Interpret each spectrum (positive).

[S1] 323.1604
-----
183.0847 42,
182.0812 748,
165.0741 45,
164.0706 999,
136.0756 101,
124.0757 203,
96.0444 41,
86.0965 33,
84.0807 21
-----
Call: Tentative composition C16H23N2O5+. Estimated probability 0.51. Retention time: 2.9 min.
Peaks:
- 96.0444 C5H6NO+
- 124.0757 C7H10NO+
- 136.0756 C8H10NO+
- 164.0706 C9H10NO2+
- 182.0812 C9H12NO3+

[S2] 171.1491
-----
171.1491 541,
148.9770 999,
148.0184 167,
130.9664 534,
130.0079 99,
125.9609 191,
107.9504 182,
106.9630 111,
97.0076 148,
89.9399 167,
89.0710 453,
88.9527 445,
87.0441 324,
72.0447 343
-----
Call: C9H19N2O+; most likely C9H18N2O as [M+H]+. No structure assigned. Much of the strong signal is not assigned to this ion. Retention time: 2.9 min.

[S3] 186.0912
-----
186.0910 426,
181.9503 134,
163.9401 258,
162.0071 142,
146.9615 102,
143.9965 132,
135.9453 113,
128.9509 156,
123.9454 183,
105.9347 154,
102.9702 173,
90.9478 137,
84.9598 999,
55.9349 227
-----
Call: The ion is C12H12NO+. May be an in-source fragment. Much of the strong signal is not assigned to this ion. Retention time: 2.9 min.

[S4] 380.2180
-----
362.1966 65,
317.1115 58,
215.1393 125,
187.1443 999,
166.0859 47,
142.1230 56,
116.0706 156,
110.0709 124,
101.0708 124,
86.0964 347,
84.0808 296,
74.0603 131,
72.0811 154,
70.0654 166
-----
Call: Tentatively Thr-Ile-Phe, CCC(C)C(NC(=O)C(N)C(C)O)C(=O)NC(Cc1ccccc1)C(=O)O or a related isomer (C19H29N3O5, [M+H]+). Class: Polypeptides. Estimated probability 0.52. Retention time: 2.9 min.
Peaks:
- 70.0654 C4H8N+
- 72.0811 C4H10N+
- 74.0603 C3H8NO+
- 84.0808 C5H10N+
- 86.0964 C5H12N+
- 101.0708 C4H9N2O+
- 110.0709 C5H8N3+
- 116.0706 C5H10NO2+
- 142.1230 C8H16NO+
- 166.0859 C9H12NO2+
- 187.1443 C9H19N2O2+
- 215.1393 C10H19N2O3+
Structure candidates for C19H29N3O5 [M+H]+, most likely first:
- Thr-Ile-Phe, CCC(C)C(NC(=O)C(N)C(C)O)C(=O)NC(Cc1ccccc1)C(=O)O: 0.44
- Thr-Leu-Phe, CC(C)CC(NC(=O)C(N)C(C)O)C(=O)NC(Cc1ccccc1)C(=O)O: 0.07
- none of these: 0.49

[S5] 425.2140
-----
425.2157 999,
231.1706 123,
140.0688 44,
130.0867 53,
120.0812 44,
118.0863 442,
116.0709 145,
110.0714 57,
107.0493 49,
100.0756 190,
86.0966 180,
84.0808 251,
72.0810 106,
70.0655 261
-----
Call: Tentative composition C18H29N6O6+. The call may need more than this one scan. Estimated probability 0.54. Retention time: 2.9 min.
Peaks:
- 70.0655 C4H8N+
- 72.0810 C4H10N+
- 84.0808 C5H10N+
- 86.0966 C5H12N+
- 100.0756 C5H10NO+
- 107.0493 C7H7O+
- 110.0714 C5H8N3+
- 116.0709 C5H10NO2+
- 118.0863 C5H12NO2+
- 120.0812 C8H10N+
- 130.0867 C6H12NO2+
- 231.1706 C11H23N2O3+
- 425.2157 C18H29N6O6+ (precursor)
Structure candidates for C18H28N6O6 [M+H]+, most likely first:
- Ser-Arg-Tyr, NC(N)=NCCCC(NC(=O)C(N)CO)C(=O)NC(Cc1ccc(O)cc1)C(=O)O: 0.16
- none of these: 0.84

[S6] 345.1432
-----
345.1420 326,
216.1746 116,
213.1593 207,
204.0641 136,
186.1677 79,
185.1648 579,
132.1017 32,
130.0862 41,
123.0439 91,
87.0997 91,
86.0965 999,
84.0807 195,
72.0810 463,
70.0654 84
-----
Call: Tentative composition C18H21N2O5+. Another ion of the same compound would help confirm this. Estimated probability 0.74. Retention time: 2.9 min.
Peaks:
- 70.0654 C4H8N+
- 72.0810 C4H10N+
- 84.0807 C5H10N+
- 86.0965 C5H12N+
- 123.0439 C7H7O2+
- 130.0862 C6H12NO2+
- 345.1420 C18H21N2O5+ (precursor)

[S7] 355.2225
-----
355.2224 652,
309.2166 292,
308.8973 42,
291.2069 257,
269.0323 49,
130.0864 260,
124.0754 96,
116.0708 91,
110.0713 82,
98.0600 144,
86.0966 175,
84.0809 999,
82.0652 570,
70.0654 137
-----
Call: C18H31N2O5+; most likely C18H30N2O5 as [M+H]+. No structure assigned. This scan alone may not settle the call. Estimated probability 0.72. Retention time: 2.9 min.
Peaks:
- 70.0654 C4H8N+
- 82.0652 C5H8N+
- 84.0809 C5H10N+
- 86.0966 C5H12N+
- 98.0600 C5H8NO+
- 116.0708 C5H10NO2+
- 124.0754 C7H10NO+
- 130.0864 C6H12NO2+
- 291.2069 C17H27N2O2+
- 309.2166 C17H29N2O3+
- 355.2224 C18H31N2O5+ (precursor)

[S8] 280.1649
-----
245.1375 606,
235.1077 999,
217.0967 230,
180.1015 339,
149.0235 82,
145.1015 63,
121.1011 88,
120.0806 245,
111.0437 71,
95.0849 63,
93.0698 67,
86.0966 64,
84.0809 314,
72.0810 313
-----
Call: Precursor loses C2H7N to 235.1077. Low-mass fragments fit 145.1015 C11H13+, 121.1011 C9H13+, 120.0806 C8H10N+, 95.0849 C7H11+, 93.0698 C7H9+, 86.0966 C5H12N+, 84.0809 C5H10N+, 72.0810 C4H10N+. Commonly read as 120.0806 (phenylalanine immonium), 84.0809 (lysine or pipecolate immonium), though other structures fit. No confident formula. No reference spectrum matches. Retention time: 2.9 min.

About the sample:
Organism: Mus musculus
Acquired on: Q Exactive
Preparation in this study: Mouse feces extracts analysed by C18 reversed-phase UHPLC on a Thermo Q Exactive, positive polarity LC-MS/MS.
Sample: medium: normal chow diet; material: feces; genotype: wild type
Title: SEED - Fpr1
